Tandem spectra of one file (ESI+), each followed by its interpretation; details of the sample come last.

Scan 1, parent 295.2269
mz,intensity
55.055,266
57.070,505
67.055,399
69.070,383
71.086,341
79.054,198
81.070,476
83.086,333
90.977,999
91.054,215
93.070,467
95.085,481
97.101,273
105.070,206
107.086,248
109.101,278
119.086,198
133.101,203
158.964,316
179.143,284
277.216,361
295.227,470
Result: Likely formula C18H30O3 ([M+H]+, ion C18H31O3+). Retention time: 292 s.
Assigned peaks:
m/z 55.055 C4H7+
m/z 57.070 C4H9+
m/z 67.055 C5H7+
m/z 69.070 C5H9+
m/z 71.086 C5H11+
m/z 79.054 C6H7+
m/z 81.070 C6H9+
m/z 83.086 C6H11+
m/z 91.054 C7H7+
m/z 93.070 C7H9+
m/z 95.085 C7H11+
m/z 97.101 C7H13+
m/z 105.070 C8H9+
m/z 107.086 C8H11+
m/z 109.101 C8H13+
m/z 119.086 C9H11+
m/z 133.101 C10H13+
m/z 179.143 C12H19O+
m/z 277.216 C18H29O2+ (loss of H2O)
m/z 295.227 C18H31O3+ (precursor)

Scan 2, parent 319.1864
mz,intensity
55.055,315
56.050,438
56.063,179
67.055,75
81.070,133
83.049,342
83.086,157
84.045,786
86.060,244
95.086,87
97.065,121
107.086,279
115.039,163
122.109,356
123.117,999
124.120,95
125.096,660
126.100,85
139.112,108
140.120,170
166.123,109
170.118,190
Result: Likely formula C14H23NO6 ([M+NH4]+, ion C14H27N2O6+). This ion alone may not settle the call. Retention time: 293 s.
Assigned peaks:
m/z 55.055 C4H7+
m/z 56.050 C3H6N+
m/z 67.055 C5H7+
m/z 81.070 C6H9+
m/z 83.049 C5H7O+
m/z 83.086 C6H11+
m/z 84.045 C4H6NO+
m/z 86.060 C4H8NO+
m/z 95.086 C7H11+
m/z 97.065 C6H9O+
m/z 107.086 C8H11+
m/z 115.039 C5H7O3+
m/z 123.117 C9H15+
m/z 125.096 C8H13O+
m/z 139.112 C9H15O+
m/z 166.123 C10H16NO+
m/z 170.118 C9H16NO2+

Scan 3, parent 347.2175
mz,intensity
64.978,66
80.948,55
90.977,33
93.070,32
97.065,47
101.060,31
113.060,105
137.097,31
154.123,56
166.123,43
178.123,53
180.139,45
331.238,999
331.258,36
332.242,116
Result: Tentative composition C16H31N2O6+. Much of the strong signal is not assigned to this ion. Retention time: 293 s.

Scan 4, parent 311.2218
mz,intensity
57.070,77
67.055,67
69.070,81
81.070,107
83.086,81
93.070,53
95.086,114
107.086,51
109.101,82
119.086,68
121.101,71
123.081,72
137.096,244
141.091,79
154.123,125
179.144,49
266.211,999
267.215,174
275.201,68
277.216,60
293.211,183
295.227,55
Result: Tentative composition C18H31O4+. Much of the strong signal is not assigned to this ion. Retention time: 295 s.

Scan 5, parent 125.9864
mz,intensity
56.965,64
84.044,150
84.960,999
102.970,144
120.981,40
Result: Probably not a sample metabolite as such: calcium adduct ion, CaC3H4NO2+. Retention time: 297 s.

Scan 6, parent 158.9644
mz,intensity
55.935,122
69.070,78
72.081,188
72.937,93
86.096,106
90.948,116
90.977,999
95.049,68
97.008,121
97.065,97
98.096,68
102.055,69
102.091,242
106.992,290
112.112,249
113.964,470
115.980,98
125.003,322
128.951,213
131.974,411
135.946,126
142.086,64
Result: Likely inorganic or metal-containing ion. This scan alone may not settle the call. Retention time: 297 s.

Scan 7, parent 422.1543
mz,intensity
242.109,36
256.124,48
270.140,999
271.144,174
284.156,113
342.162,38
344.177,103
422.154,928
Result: Tentatively CC(C)c1nc(N(C)S(C)(=O)=O)nc(-c2ccc(F)cc2)c1C=CC1OCCO1 or a related isomer (C20H24FN3O4S, [M+H]+). Retention time: 299 s.
Assigned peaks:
m/z 256.124 C15H15FN3+
m/z 270.140 C16H17FN3+
m/z 284.156 C17H19FN3+
m/z 344.177 C19H23FN3O2+ (loss of CH2O2S)
m/z 422.154 C20H25FN3O4S+ (precursor)

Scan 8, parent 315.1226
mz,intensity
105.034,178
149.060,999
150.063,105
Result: [M+H]+ of C18H18O5, probably Diethylene glycol dibenzoate, O=C(OCCOCCOC(=O)c1ccccc1)c1ccccc1. Retention time: 300 s.
Candidates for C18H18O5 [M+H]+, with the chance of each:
Diethylene glycol dibenzoate, O=C(OCCOCCOC(=O)c1ccccc1)c1ccccc1 0.84
not listed 0.16
Assigned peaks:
m/z 105.034 C7H5O+ benzoyl
m/z 149.060 C9H9O2+ (piece *CCOC(=O)c1ccccc1)

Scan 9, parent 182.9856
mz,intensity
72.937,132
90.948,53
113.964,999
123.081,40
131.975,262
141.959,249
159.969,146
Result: Likely inorganic or metal-containing ion. Retention time: 308 s.

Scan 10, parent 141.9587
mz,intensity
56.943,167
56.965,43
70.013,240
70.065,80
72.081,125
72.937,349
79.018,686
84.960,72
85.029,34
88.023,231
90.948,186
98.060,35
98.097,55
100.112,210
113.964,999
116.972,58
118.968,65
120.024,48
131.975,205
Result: Probably not a sample metabolite as such: iron adduct ion, FeC3H4NO2+. Retention time: 308 s.

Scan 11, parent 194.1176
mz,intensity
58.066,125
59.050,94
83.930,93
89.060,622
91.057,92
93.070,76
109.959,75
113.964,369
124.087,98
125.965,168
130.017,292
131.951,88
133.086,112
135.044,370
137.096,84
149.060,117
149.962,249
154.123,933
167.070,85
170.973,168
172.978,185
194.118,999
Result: Likely formula C11H15NO2 ([M+H]+, ion C11H16NO2+). This scan alone may not settle the call. Retention time: 309 s.
Assigned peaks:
m/z 58.066 C3H8N+
m/z 59.050 C3H7O+
m/z 93.070 C7H9+
m/z 135.044 C8H7O2+ (loss of C3H9N)
m/z 137.096 C9H13O+ (loss of C2H3NO)
m/z 149.060 C9H9O2+ (loss of C2H7N)
m/z 194.118 C11H16NO2+ (precursor)

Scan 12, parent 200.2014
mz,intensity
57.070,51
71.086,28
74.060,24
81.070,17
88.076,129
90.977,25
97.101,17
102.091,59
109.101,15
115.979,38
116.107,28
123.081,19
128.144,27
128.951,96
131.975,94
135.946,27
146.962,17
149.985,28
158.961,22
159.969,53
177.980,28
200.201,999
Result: Likely formula C12H25NO ([M+H]+, ion C12H26NO+). Retention time: 309 s.

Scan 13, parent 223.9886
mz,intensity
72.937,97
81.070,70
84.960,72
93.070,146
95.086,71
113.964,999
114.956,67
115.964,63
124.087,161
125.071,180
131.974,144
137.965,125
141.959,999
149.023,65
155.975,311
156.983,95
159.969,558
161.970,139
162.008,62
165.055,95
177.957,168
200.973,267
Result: Likely inorganic or metal-containing ion. Retention time: 310 s.

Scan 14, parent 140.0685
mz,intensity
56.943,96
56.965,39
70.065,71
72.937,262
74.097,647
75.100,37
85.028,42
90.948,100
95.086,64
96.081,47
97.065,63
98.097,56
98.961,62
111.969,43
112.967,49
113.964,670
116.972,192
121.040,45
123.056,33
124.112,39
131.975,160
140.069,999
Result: Fragments with one fitting formula: 70.065 C4H8N+. Retention time: 311 s.

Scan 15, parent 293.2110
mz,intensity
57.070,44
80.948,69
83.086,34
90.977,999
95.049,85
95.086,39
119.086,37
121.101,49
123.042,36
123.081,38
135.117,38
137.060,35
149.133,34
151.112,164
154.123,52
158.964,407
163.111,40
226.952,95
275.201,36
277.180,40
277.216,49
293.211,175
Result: Composition C18H29O3+; not identified further. This scan alone may not settle the call. Much of the strong signal is not assigned to this ion. Retention time: 312 s.
